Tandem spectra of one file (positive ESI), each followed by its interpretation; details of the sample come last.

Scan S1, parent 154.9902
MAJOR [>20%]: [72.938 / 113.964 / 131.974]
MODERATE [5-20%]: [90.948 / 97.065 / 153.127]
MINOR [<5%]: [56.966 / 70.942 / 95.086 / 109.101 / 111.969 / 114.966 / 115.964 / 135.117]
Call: Reads as inorganic or metal-containing ion. Estimated probability 0.80. Elutes at 29.6 min.

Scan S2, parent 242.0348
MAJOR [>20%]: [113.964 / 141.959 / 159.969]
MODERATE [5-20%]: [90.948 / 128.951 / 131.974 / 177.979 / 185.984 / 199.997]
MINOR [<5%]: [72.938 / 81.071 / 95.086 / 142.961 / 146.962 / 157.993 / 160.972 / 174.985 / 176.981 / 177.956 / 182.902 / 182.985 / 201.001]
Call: Reads as inorganic or metal-containing ion. Estimated probability 0.80. Elutes at 29.6 min.

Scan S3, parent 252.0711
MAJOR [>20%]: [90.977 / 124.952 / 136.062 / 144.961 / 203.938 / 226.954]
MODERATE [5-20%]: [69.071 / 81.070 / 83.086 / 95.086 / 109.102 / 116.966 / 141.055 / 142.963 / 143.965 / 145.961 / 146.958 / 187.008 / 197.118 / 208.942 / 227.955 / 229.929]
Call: Small ions: 141.055 C7H9O3+, 136.062 C5H6N5+, 109.102 C8H13+, 95.086 C7H11+, 83.086 C6H11+, 81.070 C6H9+. Commonly read as 136.062 (protonated adenine), though other structures fit. No confident formula. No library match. Elutes at 29.6 min.

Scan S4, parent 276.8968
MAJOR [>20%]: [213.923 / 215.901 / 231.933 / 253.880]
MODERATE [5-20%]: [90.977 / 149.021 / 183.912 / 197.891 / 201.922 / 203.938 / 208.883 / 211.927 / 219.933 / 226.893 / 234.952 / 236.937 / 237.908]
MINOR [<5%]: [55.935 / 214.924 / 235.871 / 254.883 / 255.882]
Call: Reads as inorganic or metal-containing ion. Estimated probability 0.80. Elutes at 29.7 min.

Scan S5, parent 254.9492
MAJOR [>20%]: [90.977 / 213.923 [C5H3Cl3NO2+ (C2H3N lost)] / 231.934 / 232.923]
MODERATE [5-20%]: [55.935 / 57.071 / 69.071 / 71.086 / 81.070 / 83.086 / 95.086 / 97.102 / 109.102 / 123.055 / 132.903 / 135.117 / 183.912 [C4HCl3NO+ (C3H5NO lost)] / 201.923 [C4H3Cl3NO2+ (C3H3N lost)] / 203.939 / 204.933 / 214.923 / 250.938]
Call: Tentative composition C7H6Cl3N2O2+. Estimated probability 0.51. Elutes at 29.7 min.

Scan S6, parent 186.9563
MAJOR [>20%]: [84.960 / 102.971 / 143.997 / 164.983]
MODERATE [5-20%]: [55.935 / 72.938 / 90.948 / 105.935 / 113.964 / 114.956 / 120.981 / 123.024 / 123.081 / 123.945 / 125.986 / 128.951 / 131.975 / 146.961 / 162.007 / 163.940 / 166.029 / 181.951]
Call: Reads as inorganic or metal-containing ion. Estimated probability 0.80. Elutes at 29.7 min.

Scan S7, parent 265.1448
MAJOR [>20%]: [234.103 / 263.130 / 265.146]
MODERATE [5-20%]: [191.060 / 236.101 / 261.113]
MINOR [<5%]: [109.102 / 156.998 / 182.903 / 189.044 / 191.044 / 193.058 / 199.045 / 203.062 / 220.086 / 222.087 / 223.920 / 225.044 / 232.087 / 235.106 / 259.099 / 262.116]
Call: Mass differences fit CH5N to 234.103, C2H7N to 220.086. No confident formula. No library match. Elutes at 29.7 min.

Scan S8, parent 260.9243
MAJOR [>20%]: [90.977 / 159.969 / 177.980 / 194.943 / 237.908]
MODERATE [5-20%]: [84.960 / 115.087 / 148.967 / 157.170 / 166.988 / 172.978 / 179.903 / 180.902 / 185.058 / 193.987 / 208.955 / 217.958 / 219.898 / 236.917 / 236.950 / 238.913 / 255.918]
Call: Reads as inorganic or metal-containing ion. Estimated probability 0.80. Elutes at 29.7 min.

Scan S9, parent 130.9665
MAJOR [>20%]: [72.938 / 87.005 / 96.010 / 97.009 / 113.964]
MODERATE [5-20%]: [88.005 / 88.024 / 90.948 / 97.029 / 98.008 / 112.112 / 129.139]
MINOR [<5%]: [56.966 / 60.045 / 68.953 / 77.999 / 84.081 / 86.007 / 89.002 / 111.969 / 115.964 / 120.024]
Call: No confident formula. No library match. Elutes at 29.7 min.

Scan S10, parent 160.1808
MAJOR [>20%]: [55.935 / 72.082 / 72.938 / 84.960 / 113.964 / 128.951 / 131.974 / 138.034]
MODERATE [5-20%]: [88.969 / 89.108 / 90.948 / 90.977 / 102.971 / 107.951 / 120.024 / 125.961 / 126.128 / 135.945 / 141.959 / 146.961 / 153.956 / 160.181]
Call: Composition C8H22N3+; not identified further. Much of the strong signal is not assigned to this ion. Elutes at 29.7 min.

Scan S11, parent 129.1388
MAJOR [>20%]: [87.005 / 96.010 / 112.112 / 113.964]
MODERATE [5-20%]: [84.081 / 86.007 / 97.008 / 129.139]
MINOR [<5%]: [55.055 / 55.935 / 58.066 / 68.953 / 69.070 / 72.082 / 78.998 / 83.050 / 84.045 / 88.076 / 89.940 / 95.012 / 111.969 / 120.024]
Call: Composition C7H17N2+; not identified further. May be an in-source fragment. Much of the strong signal is not assigned to this ion. Elutes at 29.8 min.

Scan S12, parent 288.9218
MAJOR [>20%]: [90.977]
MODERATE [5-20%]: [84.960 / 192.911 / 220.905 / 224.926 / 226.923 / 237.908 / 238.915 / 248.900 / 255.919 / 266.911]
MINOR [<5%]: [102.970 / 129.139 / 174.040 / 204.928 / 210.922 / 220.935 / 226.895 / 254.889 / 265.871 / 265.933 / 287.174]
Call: Reads as inorganic or metal-containing ion. Estimated probability 0.80. Elutes at 29.8 min.

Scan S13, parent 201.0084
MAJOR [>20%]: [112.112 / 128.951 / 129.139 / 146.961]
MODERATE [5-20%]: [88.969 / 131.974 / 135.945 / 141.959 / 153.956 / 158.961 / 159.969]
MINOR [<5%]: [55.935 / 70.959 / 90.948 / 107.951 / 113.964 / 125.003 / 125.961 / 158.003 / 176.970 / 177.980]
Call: Probably not a sample metabolite as such: iron adduct ion, FeC6H11NO3+. Estimated probability 0.96. Elutes at 29.8 min.

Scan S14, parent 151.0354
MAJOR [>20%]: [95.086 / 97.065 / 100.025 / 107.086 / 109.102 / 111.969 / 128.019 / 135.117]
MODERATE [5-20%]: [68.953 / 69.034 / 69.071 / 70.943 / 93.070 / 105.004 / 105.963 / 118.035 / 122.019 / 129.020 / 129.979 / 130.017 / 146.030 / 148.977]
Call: No confident formula. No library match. Elutes at 29.8 min.

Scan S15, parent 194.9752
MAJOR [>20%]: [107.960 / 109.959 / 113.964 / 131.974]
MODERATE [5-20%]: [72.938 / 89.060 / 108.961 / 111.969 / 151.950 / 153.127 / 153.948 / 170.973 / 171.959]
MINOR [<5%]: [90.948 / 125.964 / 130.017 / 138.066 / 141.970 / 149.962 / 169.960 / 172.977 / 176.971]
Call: Reads as inorganic or metal-containing ion. Estimated probability 0.80. Elutes at 29.8 min.

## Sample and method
Source: Streptomyces nojiriensis
Acquired on: Q Exactive HF
Study design: Test upload of LC-MS data from Streptomyces nojiriensis, strain JCM3382, with three runs that appear to be replicates.
Strain: JCM3382
Project: Test upload 20210730 test Data set
Accession: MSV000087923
